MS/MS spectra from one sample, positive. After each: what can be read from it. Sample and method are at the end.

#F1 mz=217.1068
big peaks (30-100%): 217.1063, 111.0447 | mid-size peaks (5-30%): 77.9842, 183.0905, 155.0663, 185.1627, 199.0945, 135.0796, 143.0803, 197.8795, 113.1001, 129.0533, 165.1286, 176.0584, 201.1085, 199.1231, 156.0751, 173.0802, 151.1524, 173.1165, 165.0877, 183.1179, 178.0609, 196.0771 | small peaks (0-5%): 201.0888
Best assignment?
Ion formula C10H17O5+; adduct and structure open. A better scan would help confirm this. Much of the strong signal is not assigned to this ion. It comes off at 2.9 min.

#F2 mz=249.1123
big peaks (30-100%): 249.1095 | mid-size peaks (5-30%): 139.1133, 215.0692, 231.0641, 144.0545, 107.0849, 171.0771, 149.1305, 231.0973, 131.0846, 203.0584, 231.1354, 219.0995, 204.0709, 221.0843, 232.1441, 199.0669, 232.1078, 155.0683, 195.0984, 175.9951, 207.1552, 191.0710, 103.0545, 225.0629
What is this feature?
Mass differences fit C6H10O4 to 103.0545. Small ions: 107.0849 C8H11+, 103.0545 C8H7+. Formula: undetermined. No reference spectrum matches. It comes off at 2.8 min.

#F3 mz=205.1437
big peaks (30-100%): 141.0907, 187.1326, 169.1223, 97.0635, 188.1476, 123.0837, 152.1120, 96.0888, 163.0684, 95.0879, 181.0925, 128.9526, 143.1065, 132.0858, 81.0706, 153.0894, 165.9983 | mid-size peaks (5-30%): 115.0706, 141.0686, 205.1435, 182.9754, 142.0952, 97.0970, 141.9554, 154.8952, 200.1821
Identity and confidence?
Ion formula C10H21O4+; adduct and structure open. Much of the strong signal is not assigned to this ion. It comes off at 2.8 min.

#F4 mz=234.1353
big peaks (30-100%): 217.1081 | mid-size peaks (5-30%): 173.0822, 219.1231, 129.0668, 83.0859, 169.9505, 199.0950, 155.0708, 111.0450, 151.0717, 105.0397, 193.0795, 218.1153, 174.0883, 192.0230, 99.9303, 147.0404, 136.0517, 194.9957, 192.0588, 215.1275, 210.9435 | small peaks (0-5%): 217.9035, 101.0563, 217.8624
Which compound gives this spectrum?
Mass differences fit NH3 to 217.1081. Small ions: 173.0822 C9H9N4+, 83.0859 C6H11+. Formula candidates: C11H16N5O+ (35% of fragment height). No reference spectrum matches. It comes off at 2.9 min.

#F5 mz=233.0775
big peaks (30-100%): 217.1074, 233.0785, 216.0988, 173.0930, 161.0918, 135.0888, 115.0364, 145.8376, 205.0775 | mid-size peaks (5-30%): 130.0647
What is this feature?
Small ions: 161.0918 C6H13N2O3+, 130.0647 C9H8N+. Formula: undetermined. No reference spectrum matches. It comes off at 2.9 min.

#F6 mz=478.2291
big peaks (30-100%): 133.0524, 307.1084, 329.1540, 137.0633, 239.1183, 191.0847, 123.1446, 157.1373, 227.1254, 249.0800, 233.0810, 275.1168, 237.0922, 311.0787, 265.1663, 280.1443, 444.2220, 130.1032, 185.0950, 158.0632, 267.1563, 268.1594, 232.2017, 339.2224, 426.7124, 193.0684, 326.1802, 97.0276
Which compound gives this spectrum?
Ion formula C21H36NO11+; adduct and structure open. A better scan would help confirm this. Much of the strong signal is not assigned to this ion. It comes off at 2.7 min.

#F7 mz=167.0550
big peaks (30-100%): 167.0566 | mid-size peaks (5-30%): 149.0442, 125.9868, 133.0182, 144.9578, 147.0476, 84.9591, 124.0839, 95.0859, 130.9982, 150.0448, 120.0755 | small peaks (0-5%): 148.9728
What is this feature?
Mass differences fit H2O to 149.0442, HF to 147.0476. Formula: undetermined. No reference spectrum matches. It comes off at 2.9 min.

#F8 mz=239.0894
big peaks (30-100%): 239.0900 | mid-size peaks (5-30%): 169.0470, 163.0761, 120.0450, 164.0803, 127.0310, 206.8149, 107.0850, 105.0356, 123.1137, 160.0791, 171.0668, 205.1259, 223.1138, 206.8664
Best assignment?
Ion formula C10H16NaO5+; adduct and structure open. This ion alone may not settle the call. It comes off at 2.9 min.

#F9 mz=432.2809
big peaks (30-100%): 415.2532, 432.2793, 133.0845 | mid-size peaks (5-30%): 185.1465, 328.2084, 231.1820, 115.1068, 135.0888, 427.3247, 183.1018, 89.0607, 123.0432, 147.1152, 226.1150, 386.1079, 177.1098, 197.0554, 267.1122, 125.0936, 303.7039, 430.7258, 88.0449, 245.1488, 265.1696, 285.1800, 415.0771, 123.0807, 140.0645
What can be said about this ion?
Tentative composition C18H42NO10+. This spectrum alone may not be enough to confirm it. It comes off at 2.7 min.

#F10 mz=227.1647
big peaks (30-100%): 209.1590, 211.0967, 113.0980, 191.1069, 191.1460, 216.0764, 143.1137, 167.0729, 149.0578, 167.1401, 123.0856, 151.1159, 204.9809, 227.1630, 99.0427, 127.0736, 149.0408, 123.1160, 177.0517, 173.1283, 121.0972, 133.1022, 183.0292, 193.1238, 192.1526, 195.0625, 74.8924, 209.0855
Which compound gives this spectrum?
Tentative composition C13H23O3+. A better scan would help confirm this. Much of the strong signal is not assigned to this ion. It comes off at 2.7 min.

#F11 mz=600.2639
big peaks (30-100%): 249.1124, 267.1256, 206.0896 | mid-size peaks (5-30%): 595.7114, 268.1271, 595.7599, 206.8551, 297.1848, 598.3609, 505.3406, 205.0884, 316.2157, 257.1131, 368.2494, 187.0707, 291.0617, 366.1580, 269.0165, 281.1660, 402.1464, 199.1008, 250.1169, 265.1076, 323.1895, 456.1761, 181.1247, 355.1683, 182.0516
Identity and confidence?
Tentative composition C28H42NO13+. A better scan would help confirm this. It comes off at 2.7 min.

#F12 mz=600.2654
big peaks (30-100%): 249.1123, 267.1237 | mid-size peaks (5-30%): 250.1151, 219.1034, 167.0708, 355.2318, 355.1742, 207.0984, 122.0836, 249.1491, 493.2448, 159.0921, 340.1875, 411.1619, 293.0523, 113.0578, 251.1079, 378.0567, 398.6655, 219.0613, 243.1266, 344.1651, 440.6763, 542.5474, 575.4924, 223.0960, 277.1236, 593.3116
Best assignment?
Tentatively Lyoniresinol 9'-glucoside, COc1cc(C2c3c(cc(OC)c(O)c3OC)CC(CO)C2COC2OC(CO)C(O)C(O)C2O)cc(OC)c1O or a related isomer (C28H38O13, [M+NH4]+). Likely class: Lignan glycosides. It comes off at 2.8 min.
Assigned peaks: 167.0708 C9H11O3+ | 219.1034 C16H13N+• | 223.0960 C12H15O4+ | 249.1123 C14H17O4+ | 249.1491 C15H21O3+ | 267.1237 C14H19O5+ | 293.0523 C13H11NO7+• | 340.1875 C18H28O6+• | 355.1742 C18H27O7+ | 355.2318 C16H35O8+ | 493.2448 C26H37O9+
Candidates for C28H38O13 [M+NH4]+, with the chance of each: Lyoniresinol 9'-glucoside, COc1cc(C2c3c(cc(OC)c(O)c3OC)CC(CO)C2COC2OC(CO)C(O)C(O)C2O)cc(OC)c1O, p=56% | 5,5'-Dimethoxylariciresinol 4-O-glucoside, COc1cc(CC2COC(c3cc(OC)c(OC4OC(CO)C(O)C(O)C4O)c(OC)c3)C2CO)cc(OC)c1O, p=7% | COc1cc(C2c3c(cc(OC)c(OC)c3O)CC(COC3OC(CO)C(O)C(O)C3O)C2CO)cc(O)c1OC, p=5% | not listed, p=32%

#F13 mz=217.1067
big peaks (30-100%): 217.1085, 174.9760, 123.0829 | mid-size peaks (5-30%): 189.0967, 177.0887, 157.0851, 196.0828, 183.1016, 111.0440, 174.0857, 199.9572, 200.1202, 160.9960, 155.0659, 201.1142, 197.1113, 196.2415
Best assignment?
Mass differences fit C2H4O2 to 157.0851. Small ions: 111.0440 C6H7O2+. Formula: undetermined. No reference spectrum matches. It comes off at 2.8 min.

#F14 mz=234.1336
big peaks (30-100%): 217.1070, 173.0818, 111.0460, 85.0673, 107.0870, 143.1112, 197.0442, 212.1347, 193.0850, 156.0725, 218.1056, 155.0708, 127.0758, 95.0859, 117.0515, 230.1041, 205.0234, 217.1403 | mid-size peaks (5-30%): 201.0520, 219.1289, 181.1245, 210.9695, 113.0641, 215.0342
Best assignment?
Tentatively Lactone G (AA-DEG), O=C1CCCCC(=O)OCCOCCO1 (C10H16O5, [M+NH4]+). Much of the strong signal is not assigned to this ion. It comes off at 2.8 min.

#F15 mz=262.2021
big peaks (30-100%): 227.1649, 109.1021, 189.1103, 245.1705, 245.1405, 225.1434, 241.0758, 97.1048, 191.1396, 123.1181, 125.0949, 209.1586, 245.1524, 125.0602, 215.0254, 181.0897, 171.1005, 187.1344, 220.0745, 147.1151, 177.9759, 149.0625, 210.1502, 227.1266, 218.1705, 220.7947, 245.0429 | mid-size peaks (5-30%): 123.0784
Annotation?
Tentative composition C13H28NO4+. Much of the strong signal is not assigned to this ion. It comes off at 3.0 min.

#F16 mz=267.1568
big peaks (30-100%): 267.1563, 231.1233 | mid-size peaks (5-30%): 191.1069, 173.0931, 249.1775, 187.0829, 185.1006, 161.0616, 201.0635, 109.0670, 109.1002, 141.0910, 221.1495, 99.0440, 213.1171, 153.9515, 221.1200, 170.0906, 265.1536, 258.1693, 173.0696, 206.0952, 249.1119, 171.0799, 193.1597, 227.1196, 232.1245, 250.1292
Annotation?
Mass differences fit NH3 to 250.1292. Small ions: 141.0910 C8H13O2+, 99.0440 C5H7O2+. Formula: undetermined. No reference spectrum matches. It comes off at 2.7 min.

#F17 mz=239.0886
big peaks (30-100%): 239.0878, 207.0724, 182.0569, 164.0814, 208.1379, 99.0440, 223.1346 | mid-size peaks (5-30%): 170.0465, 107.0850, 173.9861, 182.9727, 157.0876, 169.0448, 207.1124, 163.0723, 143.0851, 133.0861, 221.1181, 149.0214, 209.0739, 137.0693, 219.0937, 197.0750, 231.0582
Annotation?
Small ions: 133.0861 C6H13O3+, 107.0850 C8H11+, 99.0440 C5H7O2+. Formula: undetermined. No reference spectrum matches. It comes off at 2.8 min.

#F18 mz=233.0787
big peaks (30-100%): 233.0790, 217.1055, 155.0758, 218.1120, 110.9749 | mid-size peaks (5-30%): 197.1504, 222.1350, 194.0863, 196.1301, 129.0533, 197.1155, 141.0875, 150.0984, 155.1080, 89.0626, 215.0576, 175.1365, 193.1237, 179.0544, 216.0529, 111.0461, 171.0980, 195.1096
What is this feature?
Tentative composition C11H14NaO4+. This ion alone may not settle the call. Much of the strong signal is not assigned to this ion. It comes off at 2.6 min.

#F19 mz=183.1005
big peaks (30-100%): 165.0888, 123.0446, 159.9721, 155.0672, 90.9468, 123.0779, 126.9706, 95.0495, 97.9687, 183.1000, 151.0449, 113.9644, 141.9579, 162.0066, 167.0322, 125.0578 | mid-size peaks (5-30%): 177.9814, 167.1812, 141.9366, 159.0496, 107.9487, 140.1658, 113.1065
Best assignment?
Mass differences fit H2O to 165.0888. Small ions: 123.0446 C7H7O2+, 95.0495 C6H7O+. Formula: undetermined. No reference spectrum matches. It comes off at 2.7 min.

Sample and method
Organism or sample type: Homo sapiens
Mass spectrometer: maXis
This injection: material: skin swab; method: C18 reverse phase, ESI positive, maXis; extract: ethanol-water (1:1); clinical group: psoriasis
Project: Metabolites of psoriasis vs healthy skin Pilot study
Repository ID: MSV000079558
